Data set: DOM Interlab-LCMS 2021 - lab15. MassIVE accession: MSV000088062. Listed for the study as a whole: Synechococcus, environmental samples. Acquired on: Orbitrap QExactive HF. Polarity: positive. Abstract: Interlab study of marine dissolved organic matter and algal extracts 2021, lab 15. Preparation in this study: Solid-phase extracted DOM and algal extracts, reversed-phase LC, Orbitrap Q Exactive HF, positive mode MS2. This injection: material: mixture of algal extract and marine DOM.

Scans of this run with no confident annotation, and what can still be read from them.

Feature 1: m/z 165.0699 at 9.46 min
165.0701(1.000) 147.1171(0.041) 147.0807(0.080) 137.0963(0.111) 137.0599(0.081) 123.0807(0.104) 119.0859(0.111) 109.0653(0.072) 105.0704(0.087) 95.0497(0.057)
Not annotated.

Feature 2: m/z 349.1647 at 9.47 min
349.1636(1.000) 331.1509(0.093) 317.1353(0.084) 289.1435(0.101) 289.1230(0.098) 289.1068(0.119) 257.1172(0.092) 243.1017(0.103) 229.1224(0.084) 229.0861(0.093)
Composition C19H25O6+; not identified further. Confidence 0.99.
Annotated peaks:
  m/z 229.0861 C14H13O3+
  m/z 229.1224 C15H17O2+
  m/z 243.1017 C15H15O3+
  m/z 257.1172 C16H17O3+
  m/z 289.1435 C17H21O4+
  m/z 349.1636 C19H25O6+ precursor

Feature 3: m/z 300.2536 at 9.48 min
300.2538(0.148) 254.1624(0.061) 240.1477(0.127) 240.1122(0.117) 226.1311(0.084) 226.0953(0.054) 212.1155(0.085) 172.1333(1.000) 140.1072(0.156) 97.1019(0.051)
Best ion formula, uncertain: C17H34NO3+. Confidence 0.80.
Annotated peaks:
  m/z 97.1019 C7H13+
  m/z 140.1072 C8H14NO+
  m/z 172.1333 C9H18NO2+
  m/z 300.2538 C17H34NO3+ precursor

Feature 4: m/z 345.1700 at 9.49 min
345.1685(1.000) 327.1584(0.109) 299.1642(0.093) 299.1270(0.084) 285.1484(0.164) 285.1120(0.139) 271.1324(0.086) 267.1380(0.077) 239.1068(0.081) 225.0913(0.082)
Losses from the precursor: CH2O2 to 299.1642, C2H4O2 to 285.1484.

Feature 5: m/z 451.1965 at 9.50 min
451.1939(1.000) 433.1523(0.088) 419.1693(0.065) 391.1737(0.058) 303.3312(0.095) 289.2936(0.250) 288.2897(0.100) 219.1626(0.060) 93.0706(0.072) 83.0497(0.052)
Low-mass fragments fit 93.0706 C7H9+, 83.0497 C5H7O+.

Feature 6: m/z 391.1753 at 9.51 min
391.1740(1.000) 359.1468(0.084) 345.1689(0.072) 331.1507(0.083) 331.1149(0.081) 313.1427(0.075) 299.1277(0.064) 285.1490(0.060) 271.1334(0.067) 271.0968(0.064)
Ion C21H27O7+, likely [M+H]+ of C21H26O7; structure open. Confidence 0.90.
Annotated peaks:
  m/z 271.0968 C16H15O4+
  m/z 271.1334 C17H19O3+
  m/z 285.1490 C18H21O3+
  m/z 299.1277 C18H19O4+
  m/z 391.1740 C21H27O7+ precursor

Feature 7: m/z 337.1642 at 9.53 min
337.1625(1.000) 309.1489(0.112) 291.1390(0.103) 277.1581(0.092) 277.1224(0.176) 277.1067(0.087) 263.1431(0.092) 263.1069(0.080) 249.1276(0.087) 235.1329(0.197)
Not annotated.

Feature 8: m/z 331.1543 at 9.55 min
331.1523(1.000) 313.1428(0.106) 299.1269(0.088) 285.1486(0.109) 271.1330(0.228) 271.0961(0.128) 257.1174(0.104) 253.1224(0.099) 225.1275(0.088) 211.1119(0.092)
Losses from the precursor: CH2O2 to 285.1486, C2H4O2 to 271.1330.

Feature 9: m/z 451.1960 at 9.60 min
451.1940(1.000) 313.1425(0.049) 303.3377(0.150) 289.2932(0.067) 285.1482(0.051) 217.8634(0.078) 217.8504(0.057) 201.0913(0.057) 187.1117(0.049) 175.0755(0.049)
Unassigned.

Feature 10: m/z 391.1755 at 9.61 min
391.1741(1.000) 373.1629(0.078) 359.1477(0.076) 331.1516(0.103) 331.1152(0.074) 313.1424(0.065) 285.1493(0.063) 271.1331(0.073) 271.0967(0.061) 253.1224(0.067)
Ion C21H27O7+, likely [M+H]+ of C21H26O7; structure open. A better scan would help confirm this. Confidence 0.82.
Chance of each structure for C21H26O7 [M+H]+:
  Salvinorin B, COC(=O)C1CC(O)C(=O)C2C1(C)CCC1C(=O)OC(c3ccoc3)CC12C (41%)
  COC1=CC(O)C2CC3OC(=O)CC4C(C)=C(OC)C(=O)C(C2(C)C1=O)C34C (16%)
  COC1=CCC2CC3OC(=O)CC4C(CO)=C(OC)C(=O)C(C2(C)C1=O)C34C (3%)
  something else (40%)
Annotated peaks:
  m/z 253.1224 C17H17O2+
  m/z 271.0967 C16H15O4+
  m/z 271.1331 C17H19O3+
  m/z 285.1493 C18H21O3+
  m/z 391.1741 C21H27O7+ precursor

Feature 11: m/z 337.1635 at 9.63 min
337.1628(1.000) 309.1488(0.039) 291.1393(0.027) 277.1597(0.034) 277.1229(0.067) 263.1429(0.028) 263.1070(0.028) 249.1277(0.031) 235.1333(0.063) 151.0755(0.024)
Not annotated.

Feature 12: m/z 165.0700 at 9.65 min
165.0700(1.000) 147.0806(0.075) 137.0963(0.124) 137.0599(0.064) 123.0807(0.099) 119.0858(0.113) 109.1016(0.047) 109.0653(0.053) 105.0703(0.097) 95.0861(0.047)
Unassigned.

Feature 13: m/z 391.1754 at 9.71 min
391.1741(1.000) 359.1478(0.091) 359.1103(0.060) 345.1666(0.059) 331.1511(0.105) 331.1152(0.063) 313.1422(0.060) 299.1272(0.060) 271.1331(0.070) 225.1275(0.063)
Ion C21H27O7+, likely [M+H]+ of C21H26O7; structure open. Confidence 0.84.
Annotated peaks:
  m/z 225.1275 C16H17O+
  m/z 271.1331 C17H19O3+
  m/z 391.1741 C21H27O7+ precursor

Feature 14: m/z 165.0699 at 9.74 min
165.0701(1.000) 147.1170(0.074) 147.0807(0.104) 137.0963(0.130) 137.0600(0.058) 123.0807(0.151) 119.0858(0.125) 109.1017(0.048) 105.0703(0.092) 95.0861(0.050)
No confident match or formula.

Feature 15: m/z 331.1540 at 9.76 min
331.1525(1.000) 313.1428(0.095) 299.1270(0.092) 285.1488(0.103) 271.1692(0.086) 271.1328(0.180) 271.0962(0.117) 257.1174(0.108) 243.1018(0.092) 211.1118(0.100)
Losses from the precursor: CH2O2 to 285.1488, C2H4O2 to 271.1328.

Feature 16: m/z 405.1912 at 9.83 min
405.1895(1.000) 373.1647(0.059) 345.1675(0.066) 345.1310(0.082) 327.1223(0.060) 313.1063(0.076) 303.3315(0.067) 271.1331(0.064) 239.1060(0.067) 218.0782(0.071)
Ion C22H29O7+, likely [M+H]+ of C22H28O7; structure open. Confidence 0.86.
Annotated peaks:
  m/z 271.1331 C17H19O3+
  m/z 373.1647 C21H25O6+
  m/z 405.1895 C22H29O7+ precursor

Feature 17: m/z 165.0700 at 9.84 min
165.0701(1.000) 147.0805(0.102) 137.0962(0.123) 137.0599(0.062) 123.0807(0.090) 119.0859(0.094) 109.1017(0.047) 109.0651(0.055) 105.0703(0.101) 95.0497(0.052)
Composition C13H9+; not identified further. Possibly formed in the source.

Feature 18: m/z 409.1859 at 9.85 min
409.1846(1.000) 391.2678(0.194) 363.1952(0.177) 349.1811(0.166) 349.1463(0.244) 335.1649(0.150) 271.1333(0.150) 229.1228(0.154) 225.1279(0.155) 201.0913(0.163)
Best ion formula, uncertain: C21H29O8+. Confidence 0.54.
Annotated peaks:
  m/z 201.0913 C13H13O2+
  m/z 225.1279 C16H17O+
  m/z 229.1228 C15H17O2+
  m/z 271.1333 C17H19O3+
  m/z 409.1846 C21H29O8+ precursor

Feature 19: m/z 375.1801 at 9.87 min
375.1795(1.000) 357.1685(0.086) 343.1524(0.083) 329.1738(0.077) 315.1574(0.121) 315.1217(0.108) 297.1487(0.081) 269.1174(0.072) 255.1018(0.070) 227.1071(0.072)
Ion C21H27O6+, likely [M+H]+ of C21H26O6; structure open. Confidence 0.72.
Annotated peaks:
  m/z 227.1071 C15H15O2+
  m/z 255.1018 C16H15O3+
  m/z 269.1174 C17H17O3+
  m/z 297.1487 C19H21O3+
  m/z 375.1795 C21H27O6+ precursor

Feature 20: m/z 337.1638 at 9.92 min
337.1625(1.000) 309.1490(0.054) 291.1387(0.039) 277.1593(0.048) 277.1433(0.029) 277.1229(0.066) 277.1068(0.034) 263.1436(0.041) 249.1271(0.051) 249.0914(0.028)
Losses from the precursor: C2H4O2 to 277.1433.

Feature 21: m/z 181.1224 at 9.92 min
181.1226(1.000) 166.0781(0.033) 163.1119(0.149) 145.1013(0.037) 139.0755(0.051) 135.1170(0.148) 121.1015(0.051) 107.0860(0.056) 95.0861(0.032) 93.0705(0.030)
[M+H]+ of C11H16O2, probably Dihydroactinidiolide, CC1(C)CCCC2(C)OC(=O)C=C12. Likely class: Benzofurans. Confidence 0.83.
Chance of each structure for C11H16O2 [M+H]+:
  Dihydroactinidiolide, CC1(C)CCCC2(C)OC(=O)C=C12 (83%)
  something else (17%)
Annotated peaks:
  m/z 93.0705 C7H9+
  m/z 95.0861 C7H11+
  m/z 107.0860 C8H11+
  m/z 121.1015 C9H13+
  m/z 135.1170 C10H15+
  m/z 139.0755 C8H11O2+
  m/z 145.1013 C11H13+
  m/z 163.1119 C11H15O+
  m/z 181.1226 C11H17O2+ precursor

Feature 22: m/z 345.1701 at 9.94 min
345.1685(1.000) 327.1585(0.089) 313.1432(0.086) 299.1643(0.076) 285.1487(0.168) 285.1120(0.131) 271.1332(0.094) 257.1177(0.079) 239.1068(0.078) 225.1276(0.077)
Losses from the precursor: CH2O2 to 299.1643, C2H4O2 to 285.1487.

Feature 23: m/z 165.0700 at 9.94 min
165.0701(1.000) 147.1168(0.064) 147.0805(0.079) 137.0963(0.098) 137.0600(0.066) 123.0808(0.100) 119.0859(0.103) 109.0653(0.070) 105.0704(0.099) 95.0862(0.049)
No confident match or formula.

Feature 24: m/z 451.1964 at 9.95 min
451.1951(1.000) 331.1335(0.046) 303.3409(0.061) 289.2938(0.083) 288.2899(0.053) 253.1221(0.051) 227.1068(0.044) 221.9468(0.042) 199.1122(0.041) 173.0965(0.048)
Best ion formula, uncertain: C23H31O9+. Confidence 0.54.
Annotated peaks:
  m/z 173.0965 C12H13O+
  m/z 199.1122 C14H15O+
  m/z 227.1068 C15H15O2+
  m/z 253.1221 C17H17O2+
  m/z 331.1335 C22H19O3+
  m/z 451.1951 C23H31O9+ precursor

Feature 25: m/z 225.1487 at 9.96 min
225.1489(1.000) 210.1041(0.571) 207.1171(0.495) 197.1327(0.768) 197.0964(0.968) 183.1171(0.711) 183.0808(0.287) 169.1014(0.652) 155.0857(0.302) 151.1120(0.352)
Ion C13H21O3+, likely [M+H]+ of C13H20O3; structure open.

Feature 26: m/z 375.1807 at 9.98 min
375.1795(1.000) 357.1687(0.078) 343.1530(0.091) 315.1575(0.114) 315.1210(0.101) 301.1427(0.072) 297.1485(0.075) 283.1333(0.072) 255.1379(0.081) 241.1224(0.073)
Composition C21H27O6+; not identified further. Confidence 1.00.
Annotated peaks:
  m/z 241.1224 C16H17O2+
  m/z 255.1379 C17H19O2+
  m/z 283.1333 C18H19O3+
  m/z 297.1485 C19H21O3+
  m/z 375.1795 C21H27O6+ precursor

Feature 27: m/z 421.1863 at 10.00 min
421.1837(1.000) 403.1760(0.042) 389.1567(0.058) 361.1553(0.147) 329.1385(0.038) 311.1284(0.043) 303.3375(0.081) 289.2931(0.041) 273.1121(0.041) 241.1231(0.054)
Losses from the precursor: H2O to 403.1760, C6H12O6 to 241.1231.

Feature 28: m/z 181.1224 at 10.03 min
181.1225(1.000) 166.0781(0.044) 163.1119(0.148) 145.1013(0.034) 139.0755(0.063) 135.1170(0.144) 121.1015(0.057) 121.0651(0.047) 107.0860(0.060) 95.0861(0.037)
[M+H]+ of C11H16O2, probably Dihydroactinidiolide, CC1(C)CCCC2(C)OC(=O)C=C12. Likely class: Benzofurans. Confidence 0.81.
Chance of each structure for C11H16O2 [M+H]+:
  Dihydroactinidiolide, CC1(C)CCCC2(C)OC(=O)C=C12 (81%)
  something else (19%)
Annotated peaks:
  m/z 95.0861 C7H11+
  m/z 107.0860 C8H11+
  m/z 121.0651 C8H9O+
  m/z 121.1015 C9H13+
  m/z 135.1170 C10H15+
  m/z 139.0755 C8H11O2+
  m/z 145.1013 C11H13+
  m/z 163.1119 C11H15O+
  m/z 181.1225 C11H17O2+ precursor

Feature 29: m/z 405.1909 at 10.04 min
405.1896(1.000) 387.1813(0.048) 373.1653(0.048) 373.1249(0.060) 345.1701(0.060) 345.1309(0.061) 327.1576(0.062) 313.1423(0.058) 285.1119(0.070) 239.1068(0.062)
Ion C22H29O7+, likely [M+H]+ of C22H28O7; structure open. Confidence 0.86.
Annotated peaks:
  m/z 239.1068 C16H15O2+
  m/z 345.1701 C20H25O5+
  m/z 373.1653 C21H25O6+
  m/z 387.1813 C22H27O6+
  m/z 405.1896 C22H29O7+ precursor

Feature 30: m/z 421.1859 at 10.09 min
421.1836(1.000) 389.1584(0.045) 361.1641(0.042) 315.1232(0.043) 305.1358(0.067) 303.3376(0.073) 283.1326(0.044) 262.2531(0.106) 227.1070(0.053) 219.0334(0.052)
No confident match or formula.

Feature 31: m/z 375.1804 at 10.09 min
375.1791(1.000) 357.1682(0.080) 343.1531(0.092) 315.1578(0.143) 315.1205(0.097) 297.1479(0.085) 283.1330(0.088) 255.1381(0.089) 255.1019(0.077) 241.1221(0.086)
Ion C21H27O6+, likely [M+H]+ of C21H26O6; structure open. Confidence 0.72.
Annotated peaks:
  m/z 241.1221 C16H17O2+
  m/z 255.1019 C16H15O3+
  m/z 255.1381 C17H19O2+
  m/z 283.1330 C18H19O3+
  m/z 375.1791 C21H27O6+ precursor

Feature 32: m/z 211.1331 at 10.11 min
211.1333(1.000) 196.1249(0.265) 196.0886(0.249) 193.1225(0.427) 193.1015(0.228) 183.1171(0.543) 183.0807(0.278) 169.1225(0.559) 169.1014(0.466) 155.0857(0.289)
Ion C12H19O3+, likely [M+H]+ of C12H18O3; structure open.

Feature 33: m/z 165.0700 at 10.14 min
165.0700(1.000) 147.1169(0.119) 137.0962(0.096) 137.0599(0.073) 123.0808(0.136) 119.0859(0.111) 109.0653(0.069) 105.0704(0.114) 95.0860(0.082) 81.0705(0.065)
No confident match or formula.

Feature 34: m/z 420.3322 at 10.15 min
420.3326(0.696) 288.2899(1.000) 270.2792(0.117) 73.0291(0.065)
Best ion formula, uncertain: C22H46NO6+. Confidence 0.81.
Annotated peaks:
  m/z 73.0291 C3H5O2+
  m/z 270.2792 C17H36NO+
  m/z 288.2899 C17H38NO2+
  m/z 420.3326 C22H46NO6+ precursor
